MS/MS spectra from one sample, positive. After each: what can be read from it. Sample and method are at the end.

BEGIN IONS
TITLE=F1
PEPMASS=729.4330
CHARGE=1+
729.4352 78 C40H61N2O10+ (precursor)
711.4219 100 C40H59N2O9+ (loss of H2O)
693.4117 38 C40H57N2O8+ (loss of 2 H2O)
675.4011 22 C40H55N2O7+ (loss of 3 H2O)
428.9814 3
235.1495 3
171.1171 3
159.1180 3
157.1022 3
135.0806 39 C9H11O+
124.1124 3
121.1019 3
110.0965 6 C7H12N+
109.1015 5 C8H13+
107.0857 14 C8H11+
105.0701 4 C8H9+
93.0699 4
82.0655 3
END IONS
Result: C40H61N2O10+; most likely C40H60N2O10 as [M+H]+. No structure assigned. A better scan would help confirm this. Confidence 0.70. RT = 5.7 min

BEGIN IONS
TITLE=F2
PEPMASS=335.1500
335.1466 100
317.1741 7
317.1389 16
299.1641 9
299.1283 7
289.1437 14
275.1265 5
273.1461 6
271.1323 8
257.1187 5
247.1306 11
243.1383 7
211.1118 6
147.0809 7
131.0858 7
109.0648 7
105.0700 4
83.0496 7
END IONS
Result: Losses from the precursor: H2O to 317.1389, 2 H2O to 299.1283, CH2O2 to 289.1437. Small ions: 131.0858 C10H11+, 109.0648 C7H9O+, 105.0700 C8H9+, 83.0496 C5H7O+. No confident formula. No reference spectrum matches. RT = 5.7 min

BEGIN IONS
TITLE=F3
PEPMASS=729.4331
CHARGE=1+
729.4328 66 C40H61N2O10+ (precursor)
711.4247 100 C40H59N2O9+ (loss of H2O)
693.4125 56 C40H57N2O8+ (loss of 2 H2O)
676.3843 5 C40H54NO8+ (loss of 2 H2O + NH3)
675.4001 41 C40H55N2O7+ (loss of 3 H2O)
657.3894 5 C40H53N2O6+ (loss of H8O4)
497.3419 6
183.1175 5 C14H15+
172.0969 6 C8H14NO3+
135.0806 64 C9H11O+
112.0760 5 C6H10NO+
110.0964 22 C7H12N+
109.1012 6 C8H13+
107.0858 20 C8H11+
105.0699 7 C8H9+
95.0857 5 C7H11+
93.0700 7 C7H9+
84.0808 5 C5H10N+
END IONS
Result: C40H61N2O10+; most likely C40H60N2O10 as [M+H]+. No structure assigned. Confidence 0.75. RT = 5.8 min

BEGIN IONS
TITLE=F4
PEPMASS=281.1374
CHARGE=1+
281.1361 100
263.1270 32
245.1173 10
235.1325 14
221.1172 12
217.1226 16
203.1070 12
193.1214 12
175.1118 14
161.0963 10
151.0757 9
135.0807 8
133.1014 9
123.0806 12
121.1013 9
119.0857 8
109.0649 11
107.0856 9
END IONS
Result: Losses from the precursor: H2O to 263.1270, CH2O2 to 235.1325, C2H4O2 to 221.1172, CH2O2 + H2O to 217.1226. Small ions: 151.0757 C9H11O2+, 135.0807 C9H11O+, 133.1014 C10H13+, 123.0806 C8H11O+, 121.1013 C9H13+, 119.0857 C9H11+, 109.0649 C7H9O+, 107.0856 C8H11+. No confident formula. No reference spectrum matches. RT = 5.8 min

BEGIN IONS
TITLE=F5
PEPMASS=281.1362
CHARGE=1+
281.1360 100 C13H22NaO5+ (precursor)
263.1263 18 C13H20NaO4+ (loss of H2O)
245.1171 5
235.1320 12
221.1170 5 C13H17O3+ (loss of H5NaO2)
217.1231 7
203.1067 10 C13H15O2+ (loss of H7NaO3)
193.1206 18 C10H18NaO2+ (loss of C3H4O3)
189.1275 4 C13H17O+ (loss of H5NaO4)
175.1118 7 C12H15O+
173.1329 5
151.0758 4 C9H11O2+
133.1012 7 C10H13+
123.0804 5 C8H11O+
119.0859 4 C9H11+
113.0597 3 C6H9O2+
111.0056 5 C3H4NaO3+
109.0649 4 C7H9O+
END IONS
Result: C13H22NaO5+; most likely C13H22O5 as [M+Na]+. No structure assigned. Confidence 0.82. RT = 5.9 min

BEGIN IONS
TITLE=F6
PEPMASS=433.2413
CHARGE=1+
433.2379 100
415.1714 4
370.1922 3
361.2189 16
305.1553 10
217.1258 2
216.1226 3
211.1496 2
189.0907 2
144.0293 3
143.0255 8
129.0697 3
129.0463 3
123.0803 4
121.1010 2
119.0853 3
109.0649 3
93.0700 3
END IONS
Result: Small ions: 129.0697 C10H9+, 123.0803 C8H11O+, 121.1010 C9H13+, 119.0853 C9H11+, 109.0649 C7H9O+, 93.0700 C7H9+. No confident formula. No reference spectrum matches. RT = 5.9 min

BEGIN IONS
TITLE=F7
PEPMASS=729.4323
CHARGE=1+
729.4316 28 C40H61N2O10+ (precursor)
711.4221 100 C40H59N2O9+ (loss of H2O)
693.4112 37 C40H57N2O8+ (loss of 2 H2O)
675.4017 23 C40H55N2O7+ (loss of 3 H2O)
657.3938 3
646.3773 3
522.3123 3
315.0102 3
169.1013 2
161.0976 3
154.0867 3
135.0805 54 C9H11O+
110.0965 13 C7H12N+
109.1014 3
107.0856 18 C8H11+
95.0493 7 C6H7O+
93.0702 4
91.0544 7 C7H7+
END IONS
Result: C40H61N2O10+; most likely C40H60N2O10 as [M+H]+. No structure assigned. A better scan would help confirm this. Confidence 0.71. RT = 5.9 min

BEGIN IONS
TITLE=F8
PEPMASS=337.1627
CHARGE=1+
337.1625 100 C16H26NaO6+ (precursor)
319.1533 12
301.1442 5
291.1581 5 C15H24NaO4+ (loss of CH2O2)
277.1427 4
275.1615 5 C15H24NaO3+ (loss of CH2O3)
273.1477 6
249.1469 11 C13H22NaO3+ (loss of C3H4O3)
245.1542 4 C16H21O2+ (loss of H5NaO4)
231.1381 4 C15H19O2+
173.0963 4 C12H13O+
155.0706 5 C8H11O3+
147.1167 4 C11H15+
145.1013 5 C11H13+
109.0649 7 C7H9O+
105.0701 4 C8H9+
93.0700 4 C7H9+
81.0702 4 C6H9+
END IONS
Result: C16H26NaO6+; most likely C16H26O6 as [M+Na]+. No structure assigned. A better scan would help confirm this. Confidence 0.72. RT = 5.9 min

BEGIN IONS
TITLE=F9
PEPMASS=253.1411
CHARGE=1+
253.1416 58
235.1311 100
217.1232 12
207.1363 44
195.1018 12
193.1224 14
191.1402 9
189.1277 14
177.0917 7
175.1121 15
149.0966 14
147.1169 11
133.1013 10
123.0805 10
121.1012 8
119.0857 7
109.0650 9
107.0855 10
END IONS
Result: Losses from the precursor: H2O to 235.1311, CH2O2 to 207.1363. Formula candidates: C12H22NaO4+ (score 0.56, explains 79%). The first would be C12H22O4 as [M+Na]+. Assuming C12H22NaO4+: peaks explained: 235.1311 C12H20NaO3+, 207.1363 C11H20NaO2+, 193.1224 C12H17O2+, 191.1402 C11H20NaO+, 175.1121 C12H15O+, 149.0966 C10H13O+, 147.1169 C11H15+, 133.1013 C10H13+, 123.0805 C8H11O+, 121.1012 C9H13+, 119.0857 C9H11+, 109.0650 C7H9O+, 107.0855 C8H11+. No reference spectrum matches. RT = 6.0 min

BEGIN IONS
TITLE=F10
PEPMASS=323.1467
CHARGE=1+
323.1465 100 C15H24NaO6+ (precursor)
305.1743 5
305.1364 14 C15H22NaO5+ (loss of H2O)
287.1636 3
287.1271 3
277.1412 36 C14H22NaO4+ (loss of CH2O2)
263.1280 3 C15H19O4+ (loss of H5NaO2)
259.1329 3
231.1384 3 C15H19O2+ (loss of H5NaO4)
219.1002 16 C11H16NaO3+
217.1222 4 C14H17O2+
169.0476 3 C6H10NaO4+
139.0754 5 C8H11O2+
137.0959 3 C9H13O+
123.0805 3 C8H11O+
121.1013 3 C9H13+
109.0649 3 C7H9O+
107.0857 3 C8H11+
END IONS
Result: Ion formula probably C15H24NaO6+. A better scan would help confirm this. Confidence 0.82. RT = 6.0 min

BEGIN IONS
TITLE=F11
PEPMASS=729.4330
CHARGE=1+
729.4364 36 C40H61N2O10+ (precursor)
711.4244 100 C40H59N2O9+ (loss of H2O)
693.4119 38 C40H57N2O8+ (loss of 2 H2O)
675.3934 8
542.0845 5
505.4569 5
465.6800 6
316.7302 5
308.2434 5 C15H34NO5+
205.1209 4
135.0806 34 C9H11O+
107.0856 7 C8H11+
91.0540 4
88.0758 4
END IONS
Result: Ion formula probably C40H61N2O10+. A better scan would help confirm this. Confidence 0.74. RT = 6.0 min

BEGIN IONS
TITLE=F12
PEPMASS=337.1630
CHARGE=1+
337.1625 100 C16H26NaO6+ (precursor)
319.1533 16
319.1161 4
301.1431 7
291.1598 9
273.1488 8
249.1464 11 C13H22NaO3+ (loss of C3H4O3)
245.1550 4
231.1384 5 C15H19O2+
203.1063 2 C13H15O2+
169.1219 2 C10H17O2+
161.0965 5 C11H13O+
133.1013 2 C10H13+
123.0805 4 C8H11O+
121.1012 4 C9H13+
105.0700 4 C8H9+
95.0492 4 C6H7O+
93.0698 4 C7H9+
END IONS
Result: C16H26NaO6+; most likely C16H26O6 as [M+Na]+. No structure assigned. A better scan would help confirm this. Confidence 0.71. RT = 6.0 min

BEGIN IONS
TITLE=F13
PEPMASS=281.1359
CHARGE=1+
281.1361 100 C13H22NaO5+ (precursor)
264.2328 8
263.1268 30
245.1176 6
235.1329 12
221.1165 10 C13H17O3+ (loss of H5NaO2)
217.1217 9
203.1066 7 C13H15O2+ (loss of H7NaO3)
193.1203 20 C10H18NaO2+ (loss of C3H4O3)
189.1277 6 C13H17O+ (loss of H5NaO4)
175.1122 8 C12H15O+
161.0965 7 C11H13O+
133.1014 7 C10H13+
123.0803 8 C8H11O+
121.0646 9 C8H9O+
119.0857 8 C9H11+
109.0649 7 C7H9O+
107.0857 7 C8H11+
END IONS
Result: Ion formula probably C13H22NaO5+. Confidence 0.58. RT = 6.1 min

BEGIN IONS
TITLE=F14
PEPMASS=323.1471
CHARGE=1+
323.1467 100 C15H24NaO6+ (precursor)
305.1747 10
305.1369 20 C15H22NaO5+ (loss of H2O)
287.1639 9
287.1277 10
277.1431 14
277.0963 11
259.1331 9
259.0858 25
241.0749 9
231.1377 8 C15H19O2+ (loss of H5NaO4)
217.1226 11 C14H17O2+
149.0963 8 C10H13O+
145.1017 7 C11H13+
137.0966 7 C9H13O+
135.0804 8 C9H11O+
131.0707 8 C6H11O3+
95.0857 7 C7H11+
END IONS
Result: Ion formula probably C15H24NaO6+. A better scan would help confirm this. Confidence 0.82. RT = 6.1 min

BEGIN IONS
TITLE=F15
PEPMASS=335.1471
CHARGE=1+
335.1465 100 C16H24NaO6+ (precursor)
317.1754 7
317.1384 12
303.1219 2
289.1419 9 C15H22NaO4+ (loss of CH2O2)
277.1410 4 C14H22NaO4+ (loss of C2H2O2)
277.1048 9 C13H18NaO5+ (loss of C3H6O)
275.1270 10
273.1471 2 C15H22NaO3+ (loss of CH2O3)
271.1331 8
247.1307 16 C13H20NaO3+ (loss of C3H4O3)
243.1380 7 C16H19O2+ (loss of H5NaO4)
229.1211 8 C13H18NaO2+
177.0910 2 C11H13O2+
125.0964 3 C8H13O+
123.0804 5 C8H11O+
109.0650 5 C7H9O+
107.0857 3 C8H11+
END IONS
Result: C16H24NaO6+; most likely C16H24O6 as [M+Na]+. No structure assigned. Confidence 0.89. RT = 6.1 min

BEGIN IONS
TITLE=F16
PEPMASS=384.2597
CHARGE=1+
367.2697 10
367.1766 3
349.1654 7
320.1834 100
306.1675 6
303.1588 6
258.1828 7
233.1749 8 C12H25O4+
177.1118 7 C8H17O4+
175.1332 13 C9H19O3+
155.1069 80 C9H15O2+
136.0733 3
133.0857 8 C6H13O3+
131.0697 3
117.0912 34 C6H13O2+
115.0756 3
99.0440 4
89.0597 16 C4H9O2+
END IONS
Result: C17H38NO8+; most likely C17H34O8 as [M+NH4]+. No structure assigned. A better scan would help confirm this. Confidence 0.80. RT = 6.2 min

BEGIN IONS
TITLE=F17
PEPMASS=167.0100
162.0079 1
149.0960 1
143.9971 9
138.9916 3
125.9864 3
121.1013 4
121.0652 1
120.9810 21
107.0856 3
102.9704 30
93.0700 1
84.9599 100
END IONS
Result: Likely calcium adduct ion: CaC3H8N2O2Na+. Confidence 0.86. RT = 6.2 min

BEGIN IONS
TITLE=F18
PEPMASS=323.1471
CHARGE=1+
323.1470 100 C15H24NaO6+ (precursor)
305.1747 5
305.1378 13
291.1173 7
287.1646 5
263.1279 4 C15H19O4+ (loss of H5NaO2)
259.1334 7
235.1325 5 C14H19O3+ (loss of CH5NaO3)
231.1378 5 C15H19O2+ (loss of H5NaO4)
209.0789 21 C9H14NaO4+
203.1070 4 C13H15O2+
177.0909 4 C11H13O2+
159.1172 4 C12H15+
123.0806 6 C8H11O+
123.0420 8 C5H8NaO2+
119.0859 4 C9H11+
109.0651 6 C7H9O+
93.0701 5 C7H9+
END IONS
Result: C15H24NaO6+; most likely C15H24O6 as [M+Na]+. No structure assigned. Confidence 0.75. RT = 6.2 min

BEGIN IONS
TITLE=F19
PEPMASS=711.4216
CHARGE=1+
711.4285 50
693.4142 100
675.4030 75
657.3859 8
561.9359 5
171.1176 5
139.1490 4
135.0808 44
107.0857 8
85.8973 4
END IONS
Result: Formula candidates: C40H59N2O9+ (score 0.57, explains 84%); C43H60NaO7+ (score 0.42, explains 77%). The first would be C40H58N2O9 as [M+H]+. Assuming C40H59N2O9+: assigned ions: 693.4142 C40H57N2O8+, 675.4030 C40H55N2O7+, 171.1176 C13H15+, 139.1490 C10H19+, 135.0808 C9H11O+, 107.0857 C8H11+. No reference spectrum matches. RT = 6.3 min

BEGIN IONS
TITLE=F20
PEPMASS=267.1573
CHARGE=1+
267.1573 100 C13H24NaO4+ (precursor)
249.1484 32
231.1380 14
217.1234 18
209.1177 17
207.1385 14 C13H19O2+ (loss of H5NaO2)
205.1568 43 C12H22NaO+ (loss of CH2O3)
203.1436 14
189.1276 22 C13H17O+ (loss of H7NaO3)
161.1329 15 C12H17+
161.0970 12 C11H13O+
137.0964 12 C9H13O+
133.1015 13 C10H13+
123.0807 14 C8H11O+
121.1013 16 C9H13+
119.0859 12 C9H11+
109.0649 12 C7H9O+
107.0858 11 C8H11+
END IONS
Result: Ion formula probably C13H24NaO4+. This spectrum alone may not be enough to confirm it. Confidence 0.62. RT = 6.4 min.
Chance of each structure for C13H24O4 [M+Na]+: 19% Brassylic acid, O=C(O)CCCCCCCCCCCC(=O)O; 3% CC(C)C(O)C1(C)CCC(C(=O)O)C(C)(C)O1; 78% something else

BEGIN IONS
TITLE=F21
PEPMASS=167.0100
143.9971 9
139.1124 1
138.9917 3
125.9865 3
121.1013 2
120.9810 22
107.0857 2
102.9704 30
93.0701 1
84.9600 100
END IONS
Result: Likely calcium adduct ion: CaC3H8N2O2Na+. Confidence 0.86. RT = 6.4 min

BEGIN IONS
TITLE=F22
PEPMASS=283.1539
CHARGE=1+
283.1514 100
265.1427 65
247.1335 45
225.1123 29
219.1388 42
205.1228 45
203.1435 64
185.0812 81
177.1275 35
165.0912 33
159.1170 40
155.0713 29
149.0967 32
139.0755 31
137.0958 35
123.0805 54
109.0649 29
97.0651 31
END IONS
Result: Losses from the precursor: H2O to 265.1427, 2 H2O to 247.1335, CH2O2 + H2O to 219.1388, C6H10O4 to 137.0958. Small ions: 159.1170 C12H15+, 149.0967 C10H13O+, 137.0958 C9H13O+, 123.0805 C8H11O+, 109.0649 C7H9O+, 97.0651 C6H9O+. No confident formula. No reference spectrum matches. RT = 6.5 min

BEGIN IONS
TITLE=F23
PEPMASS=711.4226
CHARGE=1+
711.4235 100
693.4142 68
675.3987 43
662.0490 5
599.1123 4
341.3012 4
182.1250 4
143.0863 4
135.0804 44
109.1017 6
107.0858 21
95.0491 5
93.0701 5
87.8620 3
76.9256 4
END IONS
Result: Small ions: 143.0863 C11H11+, 135.0804 C9H11O+, 109.1017 C8H13+, 107.0858 C8H11+, 95.0491 C6H7O+, 93.0701 C7H9+. No confident formula. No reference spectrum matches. RT = 6.6 min

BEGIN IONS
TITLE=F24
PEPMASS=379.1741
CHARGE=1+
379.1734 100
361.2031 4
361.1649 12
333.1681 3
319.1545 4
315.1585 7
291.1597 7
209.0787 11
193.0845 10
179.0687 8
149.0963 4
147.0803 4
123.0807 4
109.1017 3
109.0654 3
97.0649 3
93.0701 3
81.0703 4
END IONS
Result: Losses from the precursor: H2O to 361.1649, CH2O2 to 333.1681, CH2O2 + H2O to 315.1585. Small ions: 149.0963 C10H13O+, 123.0807 C8H11O+, 109.1017 C8H13+, 109.0654 C7H9O+, 97.0649 C6H9O+, 93.0701 C7H9+, 81.0703 C6H9+. No confident formula. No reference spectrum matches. RT = 6.6 min

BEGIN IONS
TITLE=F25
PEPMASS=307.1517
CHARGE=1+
307.1517 100 C15H24NaO5+ (precursor)
289.1795 7
289.1431 9
261.1482 7
247.1338 5 C15H19O3+ (loss of H5NaO2)
243.1382 5
207.1383 6 C13H19O2+
201.1272 4 C14H17O+
191.0705 4
189.1276 5 C13H17O+
187.1128 4 C13H15O+
173.1327 4 C13H17+
159.1173 4 C12H15+
151.0759 11 C9H11O2+
123.0805 6 C8H11O+
119.0857 4 C9H11+
109.0648 4 C7H9O+
107.0855 4 C8H11+
END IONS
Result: C15H24NaO5+; most likely C15H24O5 as [M+Na]+. No structure assigned. A better scan would help confirm this. Confidence 0.92. RT = 6.7 min

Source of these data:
Sample origin: Pseudo-nitzschia multiseries
Acquired on: Q-Exactive
Material: culture dissolved organic matter
Extract: filtered (DOM)
Project: Pseudonitzschia Metabolomes
Tags: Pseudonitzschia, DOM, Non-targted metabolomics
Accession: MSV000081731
